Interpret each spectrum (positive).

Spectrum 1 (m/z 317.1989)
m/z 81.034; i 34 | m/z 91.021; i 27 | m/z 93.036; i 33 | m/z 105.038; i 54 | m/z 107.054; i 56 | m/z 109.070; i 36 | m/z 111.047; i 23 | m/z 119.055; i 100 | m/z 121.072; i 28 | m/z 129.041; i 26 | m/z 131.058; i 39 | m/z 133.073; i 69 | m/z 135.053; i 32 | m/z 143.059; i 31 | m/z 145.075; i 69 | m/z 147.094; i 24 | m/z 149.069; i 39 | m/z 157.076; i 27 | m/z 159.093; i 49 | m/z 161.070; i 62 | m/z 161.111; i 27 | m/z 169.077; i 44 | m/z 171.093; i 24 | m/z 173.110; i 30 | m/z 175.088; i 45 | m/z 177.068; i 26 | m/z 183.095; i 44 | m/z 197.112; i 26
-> Fragments with one fitting formula: 157.076 C10H9N2+. RT = 265 s

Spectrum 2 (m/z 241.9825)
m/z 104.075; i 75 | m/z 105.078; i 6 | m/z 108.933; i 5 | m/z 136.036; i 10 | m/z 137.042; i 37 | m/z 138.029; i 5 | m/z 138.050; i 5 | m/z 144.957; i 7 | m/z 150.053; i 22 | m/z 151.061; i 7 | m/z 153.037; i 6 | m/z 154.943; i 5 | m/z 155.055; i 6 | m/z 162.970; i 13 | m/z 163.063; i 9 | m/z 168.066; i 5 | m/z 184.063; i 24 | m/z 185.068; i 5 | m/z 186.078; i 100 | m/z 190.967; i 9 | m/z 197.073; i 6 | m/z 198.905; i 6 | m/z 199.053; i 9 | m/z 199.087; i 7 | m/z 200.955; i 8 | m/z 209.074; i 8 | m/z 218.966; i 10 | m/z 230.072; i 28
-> Likely inorganic or metal-containing ion. A better scan would help confirm this. RT = 14 s

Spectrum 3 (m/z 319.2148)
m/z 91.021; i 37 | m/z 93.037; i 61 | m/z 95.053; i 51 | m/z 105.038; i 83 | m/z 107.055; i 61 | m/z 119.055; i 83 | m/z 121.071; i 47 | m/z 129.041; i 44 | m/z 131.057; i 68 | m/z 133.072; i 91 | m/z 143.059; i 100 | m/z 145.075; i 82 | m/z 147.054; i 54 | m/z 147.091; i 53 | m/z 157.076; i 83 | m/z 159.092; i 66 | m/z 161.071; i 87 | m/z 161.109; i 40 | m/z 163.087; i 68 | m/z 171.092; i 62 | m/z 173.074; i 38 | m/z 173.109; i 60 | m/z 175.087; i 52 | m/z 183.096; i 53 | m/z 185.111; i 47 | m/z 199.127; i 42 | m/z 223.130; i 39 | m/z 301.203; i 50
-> Neutral losses: H2O to 301.203. Fragments with one fitting formula: 159.092 C10H11N2+, 157.076 C10H9N2+. RT = 283 s

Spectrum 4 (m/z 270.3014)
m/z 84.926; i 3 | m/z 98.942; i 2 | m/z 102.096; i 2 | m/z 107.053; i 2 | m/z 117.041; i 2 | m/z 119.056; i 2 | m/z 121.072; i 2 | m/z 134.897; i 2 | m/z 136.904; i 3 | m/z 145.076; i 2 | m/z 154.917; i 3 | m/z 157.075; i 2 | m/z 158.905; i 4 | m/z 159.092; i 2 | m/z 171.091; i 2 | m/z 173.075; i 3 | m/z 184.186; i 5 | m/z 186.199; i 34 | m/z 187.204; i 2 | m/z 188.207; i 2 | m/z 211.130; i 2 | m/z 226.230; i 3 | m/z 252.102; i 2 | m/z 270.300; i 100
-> Not annotated. RT = 300 s

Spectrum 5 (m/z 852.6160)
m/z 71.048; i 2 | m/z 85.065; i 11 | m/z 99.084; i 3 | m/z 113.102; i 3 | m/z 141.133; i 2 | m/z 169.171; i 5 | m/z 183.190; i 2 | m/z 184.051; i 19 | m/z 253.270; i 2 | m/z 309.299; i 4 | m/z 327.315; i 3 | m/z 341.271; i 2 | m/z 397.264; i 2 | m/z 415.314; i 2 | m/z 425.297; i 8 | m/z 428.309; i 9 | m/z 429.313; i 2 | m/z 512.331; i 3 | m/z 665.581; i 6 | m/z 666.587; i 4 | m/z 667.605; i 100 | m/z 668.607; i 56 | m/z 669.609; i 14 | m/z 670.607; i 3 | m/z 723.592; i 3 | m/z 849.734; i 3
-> Ion formula probably C48H87NO9P+. RT = 505 s

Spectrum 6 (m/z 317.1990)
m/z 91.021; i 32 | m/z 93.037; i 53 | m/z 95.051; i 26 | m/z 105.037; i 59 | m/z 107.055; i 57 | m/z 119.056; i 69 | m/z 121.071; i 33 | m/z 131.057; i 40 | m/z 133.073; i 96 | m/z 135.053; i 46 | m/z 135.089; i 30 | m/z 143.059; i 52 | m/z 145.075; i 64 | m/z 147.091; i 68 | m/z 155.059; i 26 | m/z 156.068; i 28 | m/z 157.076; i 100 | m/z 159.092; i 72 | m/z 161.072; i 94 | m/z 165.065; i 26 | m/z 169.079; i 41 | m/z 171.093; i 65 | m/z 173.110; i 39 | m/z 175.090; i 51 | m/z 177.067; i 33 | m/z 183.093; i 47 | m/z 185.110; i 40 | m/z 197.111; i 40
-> Fragments with one fitting formula: 159.092 C10H11N2+, 157.076 C10H9N2+. RT = 189 s

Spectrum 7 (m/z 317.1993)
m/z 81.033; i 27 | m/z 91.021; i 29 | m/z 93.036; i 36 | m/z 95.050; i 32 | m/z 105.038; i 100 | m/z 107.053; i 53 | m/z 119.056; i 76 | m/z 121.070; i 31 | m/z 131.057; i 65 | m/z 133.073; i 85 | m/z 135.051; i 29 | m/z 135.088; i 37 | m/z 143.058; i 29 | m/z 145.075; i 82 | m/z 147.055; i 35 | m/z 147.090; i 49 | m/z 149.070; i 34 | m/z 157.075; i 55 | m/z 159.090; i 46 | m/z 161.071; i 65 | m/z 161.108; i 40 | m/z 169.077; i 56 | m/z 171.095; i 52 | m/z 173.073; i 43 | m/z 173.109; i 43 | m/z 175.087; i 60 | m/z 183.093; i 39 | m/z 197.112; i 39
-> Fragments with one fitting formula: 161.108 C10H13N2+, 81.033 C5H5O+. RT = 73 s

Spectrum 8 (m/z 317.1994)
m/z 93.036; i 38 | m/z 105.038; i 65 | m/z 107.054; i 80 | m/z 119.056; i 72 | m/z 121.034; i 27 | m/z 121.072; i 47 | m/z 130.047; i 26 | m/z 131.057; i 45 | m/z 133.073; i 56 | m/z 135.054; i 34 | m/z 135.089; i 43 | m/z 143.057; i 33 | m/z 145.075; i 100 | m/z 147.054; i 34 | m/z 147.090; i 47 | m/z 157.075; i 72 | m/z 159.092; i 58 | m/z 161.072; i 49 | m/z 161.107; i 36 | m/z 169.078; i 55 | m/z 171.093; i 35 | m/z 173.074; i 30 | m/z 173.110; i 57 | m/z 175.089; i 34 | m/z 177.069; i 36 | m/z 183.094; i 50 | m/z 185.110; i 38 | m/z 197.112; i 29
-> Fragments with one fitting formula: 161.107 C10H13N2+, 159.092 C10H11N2+. RT = 226 s

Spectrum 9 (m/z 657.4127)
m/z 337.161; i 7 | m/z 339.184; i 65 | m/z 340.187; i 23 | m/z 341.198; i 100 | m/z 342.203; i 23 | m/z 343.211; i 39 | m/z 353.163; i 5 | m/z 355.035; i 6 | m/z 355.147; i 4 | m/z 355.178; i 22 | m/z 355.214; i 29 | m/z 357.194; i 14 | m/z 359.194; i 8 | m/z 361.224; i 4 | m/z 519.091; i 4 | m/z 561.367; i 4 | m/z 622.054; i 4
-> Candidate ion formulas, none certain: C37H57N2O8+, score 0.15. RT = 106 s

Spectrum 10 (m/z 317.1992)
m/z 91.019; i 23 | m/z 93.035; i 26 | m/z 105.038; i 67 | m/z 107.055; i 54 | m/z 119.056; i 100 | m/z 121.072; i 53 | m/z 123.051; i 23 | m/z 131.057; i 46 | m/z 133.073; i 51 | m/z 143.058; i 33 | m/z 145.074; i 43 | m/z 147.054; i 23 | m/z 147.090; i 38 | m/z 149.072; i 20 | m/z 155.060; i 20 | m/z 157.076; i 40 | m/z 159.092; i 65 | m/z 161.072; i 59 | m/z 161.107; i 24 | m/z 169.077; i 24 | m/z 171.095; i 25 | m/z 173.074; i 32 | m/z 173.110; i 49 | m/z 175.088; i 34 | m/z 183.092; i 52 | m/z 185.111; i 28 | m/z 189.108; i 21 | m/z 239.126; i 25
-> Fragments with one fitting formula: 161.107 C10H13N2+, 159.092 C10H11N2+, 157.076 C10H9N2+. RT = 8 s

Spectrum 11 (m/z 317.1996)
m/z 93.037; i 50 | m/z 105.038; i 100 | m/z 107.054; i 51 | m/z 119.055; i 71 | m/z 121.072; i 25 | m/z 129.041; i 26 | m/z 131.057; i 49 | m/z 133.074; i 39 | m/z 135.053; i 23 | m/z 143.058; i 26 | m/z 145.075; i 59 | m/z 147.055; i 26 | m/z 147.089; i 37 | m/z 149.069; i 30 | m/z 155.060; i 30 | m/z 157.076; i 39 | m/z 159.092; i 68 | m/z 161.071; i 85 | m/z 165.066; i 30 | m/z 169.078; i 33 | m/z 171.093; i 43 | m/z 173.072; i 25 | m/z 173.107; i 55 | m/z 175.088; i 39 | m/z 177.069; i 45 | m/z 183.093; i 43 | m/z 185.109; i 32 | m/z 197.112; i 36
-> Fragments with one fitting formula: 173.107 C11H13N2+, 159.092 C10H11N2+, 157.076 C10H9N2+. RT = 375 s

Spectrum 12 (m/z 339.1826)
m/z 133.072; i 10 | m/z 149.071; i 9; ion C8H9N2O+ | m/z 218.848; i 5 | m/z 244.900; i 9 | m/z 339.183; i 100; ion precursor
-> Ion formula probably C19H23N4O2+. RT = 339 s.
Ranked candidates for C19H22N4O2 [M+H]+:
- CC1CN(C(=O)c2cc(C3CC3)nn2C)c2ccccc2N(C)C1=O, p=12%
- none of these, p=88%

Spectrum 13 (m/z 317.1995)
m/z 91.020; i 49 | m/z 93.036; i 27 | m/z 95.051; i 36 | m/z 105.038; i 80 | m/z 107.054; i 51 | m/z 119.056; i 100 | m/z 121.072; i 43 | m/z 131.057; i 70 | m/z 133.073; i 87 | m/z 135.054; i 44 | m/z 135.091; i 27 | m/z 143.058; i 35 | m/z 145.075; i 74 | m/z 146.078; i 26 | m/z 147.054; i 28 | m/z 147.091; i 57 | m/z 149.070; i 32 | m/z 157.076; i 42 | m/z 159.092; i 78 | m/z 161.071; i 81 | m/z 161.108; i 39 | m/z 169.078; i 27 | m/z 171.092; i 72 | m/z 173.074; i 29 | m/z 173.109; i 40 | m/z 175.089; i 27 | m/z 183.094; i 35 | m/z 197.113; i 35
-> Fragments with one fitting formula: 171.092 C11H11N2+, 159.092 C10H11N2+, 157.076 C10H9N2+, 147.091 C9H11N2+, 135.091 C8H11N2+. RT = 40 s

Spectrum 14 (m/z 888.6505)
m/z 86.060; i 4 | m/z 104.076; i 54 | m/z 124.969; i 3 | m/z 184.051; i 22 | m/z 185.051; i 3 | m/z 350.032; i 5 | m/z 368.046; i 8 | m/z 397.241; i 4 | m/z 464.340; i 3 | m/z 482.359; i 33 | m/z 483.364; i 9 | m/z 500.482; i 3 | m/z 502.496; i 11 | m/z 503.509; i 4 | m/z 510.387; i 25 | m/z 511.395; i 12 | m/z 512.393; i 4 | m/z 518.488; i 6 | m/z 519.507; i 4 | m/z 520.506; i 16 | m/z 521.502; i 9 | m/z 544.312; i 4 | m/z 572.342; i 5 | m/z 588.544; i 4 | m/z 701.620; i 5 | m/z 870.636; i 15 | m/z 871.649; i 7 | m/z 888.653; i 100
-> Neutral losses: H2O to 870.636. Fragments with one fitting formula: 86.060 C4H8NO+. RT = 472 s

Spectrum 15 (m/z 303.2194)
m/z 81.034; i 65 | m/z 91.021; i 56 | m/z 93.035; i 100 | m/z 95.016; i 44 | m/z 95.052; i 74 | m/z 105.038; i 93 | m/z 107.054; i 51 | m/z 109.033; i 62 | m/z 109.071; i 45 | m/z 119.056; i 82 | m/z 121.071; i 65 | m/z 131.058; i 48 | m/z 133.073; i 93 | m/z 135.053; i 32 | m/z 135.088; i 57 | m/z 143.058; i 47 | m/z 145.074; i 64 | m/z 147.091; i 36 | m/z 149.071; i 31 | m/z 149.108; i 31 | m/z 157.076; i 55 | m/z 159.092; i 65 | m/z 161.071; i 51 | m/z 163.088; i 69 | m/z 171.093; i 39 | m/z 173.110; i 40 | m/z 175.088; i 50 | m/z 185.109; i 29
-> Fragments with one fitting formula: 157.076 C10H9N2+, 149.108 C9H13N2+, 81.034 C5H5O+. RT = 304 s

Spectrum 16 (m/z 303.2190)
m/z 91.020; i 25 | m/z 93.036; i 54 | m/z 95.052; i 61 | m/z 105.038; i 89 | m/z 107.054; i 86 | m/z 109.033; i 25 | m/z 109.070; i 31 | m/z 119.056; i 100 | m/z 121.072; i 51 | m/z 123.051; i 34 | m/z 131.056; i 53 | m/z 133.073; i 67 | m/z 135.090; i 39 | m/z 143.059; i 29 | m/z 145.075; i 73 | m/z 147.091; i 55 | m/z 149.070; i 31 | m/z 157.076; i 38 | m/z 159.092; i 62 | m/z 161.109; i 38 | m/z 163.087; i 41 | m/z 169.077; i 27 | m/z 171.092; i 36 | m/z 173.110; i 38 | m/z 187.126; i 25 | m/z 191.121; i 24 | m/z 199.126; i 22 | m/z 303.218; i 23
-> Fragments with one fitting formula: 159.092 C10H11N2+, 157.076 C10H9N2+. RT = 349 s

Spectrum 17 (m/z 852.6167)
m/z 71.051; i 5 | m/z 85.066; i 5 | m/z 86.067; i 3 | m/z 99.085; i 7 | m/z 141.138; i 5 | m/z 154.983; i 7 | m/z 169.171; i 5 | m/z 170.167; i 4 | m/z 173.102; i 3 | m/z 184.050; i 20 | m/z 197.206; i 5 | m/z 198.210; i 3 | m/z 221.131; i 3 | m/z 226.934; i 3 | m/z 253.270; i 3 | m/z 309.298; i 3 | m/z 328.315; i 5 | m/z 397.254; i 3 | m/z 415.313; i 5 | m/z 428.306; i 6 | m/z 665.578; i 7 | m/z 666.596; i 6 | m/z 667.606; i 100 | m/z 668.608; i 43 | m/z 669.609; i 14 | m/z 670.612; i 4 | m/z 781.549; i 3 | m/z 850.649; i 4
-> Ion formula probably C48H87NO9P+. RT = 470 s

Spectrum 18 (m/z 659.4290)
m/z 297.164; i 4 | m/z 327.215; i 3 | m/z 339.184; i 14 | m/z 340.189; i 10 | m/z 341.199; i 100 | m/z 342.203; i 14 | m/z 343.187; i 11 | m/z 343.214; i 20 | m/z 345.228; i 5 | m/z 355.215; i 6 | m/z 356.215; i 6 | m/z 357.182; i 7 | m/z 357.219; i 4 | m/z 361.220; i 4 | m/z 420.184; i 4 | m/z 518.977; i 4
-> Ion formula probably C40H60NaO6+. Another ion of the same compound would help confirm this. RT = 285 s

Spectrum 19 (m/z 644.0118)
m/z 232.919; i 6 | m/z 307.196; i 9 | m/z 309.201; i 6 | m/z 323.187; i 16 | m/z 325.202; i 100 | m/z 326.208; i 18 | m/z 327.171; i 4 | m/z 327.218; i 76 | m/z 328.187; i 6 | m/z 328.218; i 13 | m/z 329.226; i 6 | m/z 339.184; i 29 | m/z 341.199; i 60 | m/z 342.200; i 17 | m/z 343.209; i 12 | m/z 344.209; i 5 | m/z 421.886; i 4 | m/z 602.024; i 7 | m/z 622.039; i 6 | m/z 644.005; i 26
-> Likely inorganic or metal-containing ion. A better scan would help confirm this. RT = 8 s

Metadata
Organism or sample type: Sarcophyton glaucum
MS platform: maXis
Study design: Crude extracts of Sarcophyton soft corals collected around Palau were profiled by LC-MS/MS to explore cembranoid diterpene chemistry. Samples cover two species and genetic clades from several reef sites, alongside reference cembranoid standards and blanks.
This injection: method: C18 reverse phase, ESI positive, maXis; extract: dichloromethane-methanol (1:1); latitude and longitude as deposited: 7.31 N, 134.52 E; strain: S. glaucum clade F; setting: KB Channel; material: soft coral crude extract
Data set: Sarcophyton coral samples from Palau
